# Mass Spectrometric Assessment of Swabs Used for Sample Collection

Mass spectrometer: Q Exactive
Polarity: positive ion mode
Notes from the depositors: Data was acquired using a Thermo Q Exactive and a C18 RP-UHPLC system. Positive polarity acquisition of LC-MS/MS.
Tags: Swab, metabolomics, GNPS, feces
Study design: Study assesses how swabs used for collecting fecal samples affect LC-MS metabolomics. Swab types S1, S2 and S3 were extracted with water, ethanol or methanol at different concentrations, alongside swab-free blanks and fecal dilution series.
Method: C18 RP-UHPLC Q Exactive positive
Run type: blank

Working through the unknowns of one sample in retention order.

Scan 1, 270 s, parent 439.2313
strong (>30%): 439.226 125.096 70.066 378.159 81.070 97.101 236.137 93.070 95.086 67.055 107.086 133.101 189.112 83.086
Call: Fragments with one fitting formula: 133.101 C10H13+, 125.096 C8H13O+, 107.086 C8H11+, 97.101 C7H13+, 95.086 C7H11+, 93.070 C7H9+, 83.086 C6H11+, 81.070 C6H9+, 70.066 C4H8N+, 67.055 C5H7+. Commonly read as 70.066 (proline immonium), though other structures fit. No formula scored well. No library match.

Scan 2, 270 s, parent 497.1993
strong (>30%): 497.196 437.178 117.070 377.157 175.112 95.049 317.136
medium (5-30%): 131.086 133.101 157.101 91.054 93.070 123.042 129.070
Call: Neutral losses: C2H4O2 to 437.178, C6H12O6 to 317.136. Fragments with one fitting formula: 157.101 C12H13+, 133.101 C10H13+, 131.086 C10H11+, 129.070 C10H9+, 117.070 C9H9+, 95.049 C6H7O+, 93.070 C7H9+, 91.054 C7H7+. Commonly read as 91.054 (benzyl or tropylium), though other structures fit. No formula scored well. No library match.

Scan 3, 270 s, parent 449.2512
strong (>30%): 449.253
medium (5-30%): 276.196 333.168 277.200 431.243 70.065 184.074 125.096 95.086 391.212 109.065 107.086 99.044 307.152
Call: Fragments with one fitting formula: 125.096 C8H13O+, 109.065 C7H9O+, 107.086 C8H11+, 99.044 C5H7O2+, 95.086 C7H11+, 70.065 C4H8N+. Commonly read as 70.065 (proline immonium), though other structures fit. No formula scored well. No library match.

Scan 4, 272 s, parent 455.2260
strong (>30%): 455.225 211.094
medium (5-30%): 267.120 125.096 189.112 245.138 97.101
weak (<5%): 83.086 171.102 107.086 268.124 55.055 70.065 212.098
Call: Best ion formula, uncertain: C21H36NaO9+.
Peak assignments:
  55.055: C4H7+
  83.086: C6H11+
  97.101: C7H13+
  107.086: C8H11+
  125.096: C8H13O+
  171.102: C9H15O3+
  189.112: C9H17O4+
  211.094: C9H16NaO4+
  245.138: C12H21O5+
  267.120: C12H20NaO5+
  455.225: C21H36NaO9+ (precursor)

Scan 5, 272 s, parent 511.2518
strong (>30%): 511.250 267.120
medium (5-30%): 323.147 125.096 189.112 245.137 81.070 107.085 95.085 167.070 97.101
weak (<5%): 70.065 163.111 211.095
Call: Best ion formula, uncertain: C24H40NaO10+.
Peak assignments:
  81.070: C6H9+
  95.085: C7H11+
  97.101: C7H13+
  107.085: C8H11+
  125.096: C8H13O+
  163.111: C11H15O+
  167.070: C9H11O3+
  189.112: C9H17O4+
  211.095: C9H16NaO4+
  267.120: C12H20NaO5+
  323.147: C15H24NaO6+
  511.250: C24H40NaO10+ (precursor)

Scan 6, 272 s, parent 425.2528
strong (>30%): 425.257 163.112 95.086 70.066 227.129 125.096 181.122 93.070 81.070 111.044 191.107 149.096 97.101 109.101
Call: Fragments with one fitting formula: 163.112 C11H15O+, 149.096 C10H13O+, 125.096 C8H13O+, 111.044 C6H7O2+, 109.101 C8H13+, 97.101 C7H13+, 95.086 C7H11+, 93.070 C7H9+, 81.070 C6H9+, 70.066 C4H8N+. Commonly read as 70.066 (proline immonium), though other structures fit. No formula scored well. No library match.

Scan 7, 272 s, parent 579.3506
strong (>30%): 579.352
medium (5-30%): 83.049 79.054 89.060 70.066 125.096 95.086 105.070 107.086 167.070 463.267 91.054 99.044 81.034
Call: Fragments with one fitting formula: 125.096 C8H13O+, 107.086 C8H11+, 105.070 C8H9+, 95.086 C7H11+, 91.054 C7H7+, 89.060 C4H9O2+, 83.049 C5H7O+, 81.034 C5H5O+, 79.054 C6H7+, 70.066 C4H8N+. Commonly read as 91.054 (benzyl or tropylium), 89.060 (polyethylene glycol unit), 70.066 (proline immonium), though other structures fit. No formula scored well. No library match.

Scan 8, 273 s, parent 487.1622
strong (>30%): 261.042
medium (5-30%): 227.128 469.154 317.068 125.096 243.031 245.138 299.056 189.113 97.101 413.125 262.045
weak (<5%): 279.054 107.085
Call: Fragments with one fitting formula: 125.096 C8H13O+, 97.101 C7H13+. Candidate ion formulas, none certain: C24H28N2O7P+ 0.10. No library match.

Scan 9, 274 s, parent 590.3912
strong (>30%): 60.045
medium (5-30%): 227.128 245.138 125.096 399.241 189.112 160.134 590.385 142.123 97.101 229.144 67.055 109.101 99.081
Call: Fragments with one fitting formula: 160.134 C8H18NO2+, 142.123 C8H16NO+, 125.096 C8H13O+, 109.101 C8H13+, 99.081 C6H11O+, 97.101 C7H13+, 67.055 C5H7+, 60.045 C2H6NO+. Candidate ion formulas, none certain: C30H56NO10+ 0.12. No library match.

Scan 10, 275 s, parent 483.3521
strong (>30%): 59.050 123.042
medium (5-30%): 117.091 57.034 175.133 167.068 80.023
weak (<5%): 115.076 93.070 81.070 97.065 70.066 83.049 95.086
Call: [M+H]+ of C24H50O9, probably PPG (8), CC(O)COC(C)COC(C)COC(C)COC(C)COC(C)COC(C)COC(C)CO.
Possible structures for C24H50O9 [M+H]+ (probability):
  PPG (8), CC(O)COC(C)COC(C)COC(C)COC(C)COC(C)COC(C)COC(C)CO 0.83
  other 0.17
Peak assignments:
  57.034: C3H5O+
  59.050: C3H7O+
  93.070: C7H9+
  115.076: C6H11O2+
  117.091: C6H13O2+
  175.133: C9H19O3+

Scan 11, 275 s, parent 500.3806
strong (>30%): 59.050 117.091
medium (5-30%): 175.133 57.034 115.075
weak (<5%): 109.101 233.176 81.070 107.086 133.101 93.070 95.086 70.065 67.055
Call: Tentatively PPG (8), CC(O)COC(C)COC(C)COC(C)COC(C)COC(C)COC(C)COC(C)CO (C24H50O9, [M+NH4]+).
Possible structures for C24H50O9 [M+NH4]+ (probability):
  PPG (8), CC(O)COC(C)COC(C)COC(C)COC(C)COC(C)COC(C)COC(C)CO 0.58
  CC(O)COC(C)COC(C)COC(C)COCC(C)OCC(C)OCC(C)OCC(C)O 0.08
  other 0.34
Peak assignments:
  57.034: C3H5O+
  59.050: C3H7O+
  81.070: C6H9+
  109.101: C8H13+
  115.075: C6H11O2+
  117.091: C6H13O2+
  175.133: C9H19O3+
  233.176: C12H25O4+

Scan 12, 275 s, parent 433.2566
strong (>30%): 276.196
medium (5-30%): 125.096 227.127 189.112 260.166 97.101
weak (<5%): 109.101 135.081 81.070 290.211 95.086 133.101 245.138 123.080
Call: Fragments with one fitting formula: 125.096 C8H13O+, 97.101 C7H13+. No formula scored well. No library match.

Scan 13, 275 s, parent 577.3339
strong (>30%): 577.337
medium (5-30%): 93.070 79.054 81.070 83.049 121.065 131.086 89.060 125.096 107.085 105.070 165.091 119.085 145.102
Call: Fragments with one fitting formula: 145.102 C11H13+, 131.086 C10H11+, 125.096 C8H13O+, 121.065 C8H9O+, 119.085 C9H11+, 107.085 C8H11+, 105.070 C8H9+, 93.070 C7H9+, 89.060 C4H9O2+, 83.049 C5H7O+, 81.070 C6H9+, 79.054 C6H7+. Commonly read as 89.060 (polyethylene glycol unit), though other structures fit. No formula scored well. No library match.

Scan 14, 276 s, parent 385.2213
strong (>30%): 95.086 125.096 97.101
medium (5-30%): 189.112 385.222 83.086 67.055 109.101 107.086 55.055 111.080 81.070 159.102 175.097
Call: Best ion formula, uncertain: C20H33O7+. A better scan would help confirm this.
Peak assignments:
  55.055: C4H7+
  67.055: C5H7+
  81.070: C6H9+
  83.086: C6H11+
  95.086: C7H11+
  97.101: C7H13+
  107.086: C8H11+
  109.101: C8H13+
  111.080: C7H11O+
  125.096: C8H13O+
  159.102: C8H15O3+
  175.097: C8H15O4+
  189.112: C9H17O4+
  385.222: C20H33O7+ (precursor)

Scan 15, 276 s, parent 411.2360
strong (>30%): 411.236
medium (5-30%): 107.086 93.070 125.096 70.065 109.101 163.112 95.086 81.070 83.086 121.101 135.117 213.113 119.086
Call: Fragments with one fitting formula: 163.112 C11H15O+, 135.117 C10H15+, 125.096 C8H13O+, 121.101 C9H13+, 119.086 C9H11+, 109.101 C8H13+, 107.086 C8H11+, 95.086 C7H11+, 93.070 C7H9+, 83.086 C6H11+, 81.070 C6H9+, 70.065 C4H8N+. Commonly read as 70.065 (proline immonium), though other structures fit. No formula scored well. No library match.

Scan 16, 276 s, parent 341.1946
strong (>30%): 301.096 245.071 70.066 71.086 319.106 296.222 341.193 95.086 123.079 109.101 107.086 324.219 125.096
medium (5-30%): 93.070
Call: Fragments with one fitting formula: 125.096 C8H13O+, 109.101 C8H13+, 107.086 C8H11+, 95.086 C7H11+, 93.070 C7H9+, 71.086 C5H11+, 70.066 C4H8N+. Commonly read as 70.066 (proline immonium), though other structures fit. No formula scored well. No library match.

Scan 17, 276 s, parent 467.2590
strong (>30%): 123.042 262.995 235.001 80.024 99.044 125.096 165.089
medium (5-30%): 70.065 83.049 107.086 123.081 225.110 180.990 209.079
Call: Fragments with one fitting formula: 125.096 C8H13O+, 123.081 C8H11O+, 107.086 C8H11+, 83.049 C5H7O+, 70.065 C4H8N+. Commonly read as 70.065 (proline immonium), though other structures fit. No formula scored well. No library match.

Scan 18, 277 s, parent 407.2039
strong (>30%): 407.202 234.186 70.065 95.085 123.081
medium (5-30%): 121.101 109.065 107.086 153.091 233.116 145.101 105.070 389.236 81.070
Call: Fragments with one fitting formula: 145.101 C11H13+, 123.081 C8H11O+, 121.101 C9H13+, 109.065 C7H9O+, 107.086 C8H11+, 105.070 C8H9+, 95.085 C7H11+, 81.070 C6H9+, 70.065 C4H8N+. Commonly read as 70.065 (proline immonium), though other structures fit. No formula scored well. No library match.

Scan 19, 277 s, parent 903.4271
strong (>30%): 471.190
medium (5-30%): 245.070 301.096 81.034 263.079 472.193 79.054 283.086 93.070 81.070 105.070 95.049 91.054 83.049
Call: Fragments with one fitting formula: 105.070 C8H9+, 95.049 C6H7O+, 93.070 C7H9+, 91.054 C7H7+, 83.049 C5H7O+, 81.070 C6H9+, 81.034 C5H5O+, 79.054 C6H7+. No formula scored well. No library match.

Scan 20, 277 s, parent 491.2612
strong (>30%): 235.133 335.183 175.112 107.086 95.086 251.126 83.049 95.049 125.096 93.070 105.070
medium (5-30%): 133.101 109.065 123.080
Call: Fragments with one fitting formula: 133.101 C10H13+, 125.096 C8H13O+, 123.080 C8H11O+, 109.065 C7H9O+, 107.086 C8H11+, 105.070 C8H9+, 95.086 C7H11+, 95.049 C6H7O+, 93.070 C7H9+, 83.049 C5H7O+. No formula scored well. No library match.

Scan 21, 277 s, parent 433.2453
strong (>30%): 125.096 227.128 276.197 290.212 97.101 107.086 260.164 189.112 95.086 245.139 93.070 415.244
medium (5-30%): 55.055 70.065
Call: Fragments with one fitting formula: 125.096 C8H13O+, 107.086 C8H11+, 97.101 C7H13+, 95.086 C7H11+, 93.070 C7H9+, 70.065 C4H8N+, 55.055 C4H7+. Commonly read as 70.065 (proline immonium), though other structures fit. No formula scored well. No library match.

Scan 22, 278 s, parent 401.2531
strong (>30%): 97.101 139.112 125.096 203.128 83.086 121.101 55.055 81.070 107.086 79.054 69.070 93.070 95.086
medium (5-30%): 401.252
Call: Ion C21H37O7+, likely [M+H]+ of C21H36O7; structure open. A better scan would help confirm this.
Peak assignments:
  55.055: C4H7+
  69.070: C5H9+
  79.054: C6H7+
  81.070: C6H9+
  83.086: C6H11+
  93.070: C7H9+
  95.086: C7H11+
  97.101: C7H13+
  107.086: C8H11+
  121.101: C9H13+
  125.096: C8H13O+
  139.112: C9H15O+
  203.128: C10H19O4+
  401.252: C21H37O7+ (precursor)

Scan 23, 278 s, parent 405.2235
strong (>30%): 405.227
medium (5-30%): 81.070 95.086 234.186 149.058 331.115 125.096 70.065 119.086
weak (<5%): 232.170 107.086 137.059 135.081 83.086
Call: Fragments with one fitting formula: 135.081 C9H11O+, 125.096 C8H13O+, 119.086 C9H11+, 107.086 C8H11+, 95.086 C7H11+, 83.086 C6H11+, 81.070 C6H9+, 70.065 C4H8N+. Commonly read as 70.065 (proline immonium), though other structures fit. Candidate ion formulas, none certain: C18H33N2O8+ 0.16. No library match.

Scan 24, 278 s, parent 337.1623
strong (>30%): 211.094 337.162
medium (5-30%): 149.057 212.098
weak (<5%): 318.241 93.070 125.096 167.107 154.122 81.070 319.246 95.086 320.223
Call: Ion C16H26NaO6+, likely [M+Na]+ of C16H26O6; structure open.
Peak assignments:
  93.070: C7H9+
  125.096: C8H13O+
  149.057: C7H10NaO2+
  211.094: C9H16NaO4+
  337.162: C16H26NaO6+ (precursor)

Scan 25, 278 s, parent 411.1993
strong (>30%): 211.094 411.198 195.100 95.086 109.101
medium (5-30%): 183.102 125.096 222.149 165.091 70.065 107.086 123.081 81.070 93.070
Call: Fragments with one fitting formula: 125.096 C8H13O+, 123.081 C8H11O+, 109.101 C8H13+, 107.086 C8H11+, 95.086 C7H11+, 93.070 C7H9+, 81.070 C6H9+, 70.065 C4H8N+. Commonly read as 70.065 (proline immonium), though other structures fit. No formula scored well. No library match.

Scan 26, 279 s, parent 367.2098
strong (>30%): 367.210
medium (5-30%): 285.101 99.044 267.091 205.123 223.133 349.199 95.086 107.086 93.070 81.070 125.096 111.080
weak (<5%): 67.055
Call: Neutral losses: H2O to 349.199. Fragments with one fitting formula: 125.096 C8H13O+, 111.080 C7H11O+, 107.086 C8H11+, 99.044 C5H7O2+, 95.086 C7H11+, 93.070 C7H9+, 81.070 C6H9+, 67.055 C5H7+. No formula scored well. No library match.

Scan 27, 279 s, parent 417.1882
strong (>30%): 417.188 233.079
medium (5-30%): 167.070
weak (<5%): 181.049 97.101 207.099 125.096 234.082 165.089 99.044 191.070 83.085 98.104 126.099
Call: Best ion formula, uncertain: C21H30NaO7+.
Peak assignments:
  83.085: C6H11+
  97.101: C7H13+
  99.044: C5H7O2+
  125.096: C8H13O+
  165.089: C8H14NaO2+
  167.070: C9H11O3+
  181.049: C9H9O4+
  191.070: C11H11O3+
  207.099: C10H16NaO3+
  233.079: C11H14NaO4+
  417.188: C21H30NaO7+ (precursor)

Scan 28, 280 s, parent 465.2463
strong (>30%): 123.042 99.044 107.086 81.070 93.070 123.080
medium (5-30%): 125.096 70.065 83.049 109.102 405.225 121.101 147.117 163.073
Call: Neutral losses: C2H4O2 to 405.225. Fragments with one fitting formula: 147.117 C11H15+, 125.096 C8H13O+, 123.080 C8H11O+, 121.101 C9H13+, 109.102 C8H13+, 107.086 C8H11+, 99.044 C5H7O2+, 93.070 C7H9+, 83.049 C5H7O+, 81.070 C6H9+, 70.065 C4H8N+. Commonly read as 70.065 (proline immonium), though other structures fit. No formula scored well. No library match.

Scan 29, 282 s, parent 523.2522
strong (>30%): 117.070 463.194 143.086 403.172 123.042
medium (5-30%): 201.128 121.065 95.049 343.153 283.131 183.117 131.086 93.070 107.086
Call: Fragments with one fitting formula: 143.086 C11H11+, 131.086 C10H11+, 121.065 C8H9O+, 117.070 C9H9+, 107.086 C8H11+, 95.049 C6H7O+, 93.070 C7H9+. Candidate ion formulas, none certain: C25H40NaO10+ 0.13. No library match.
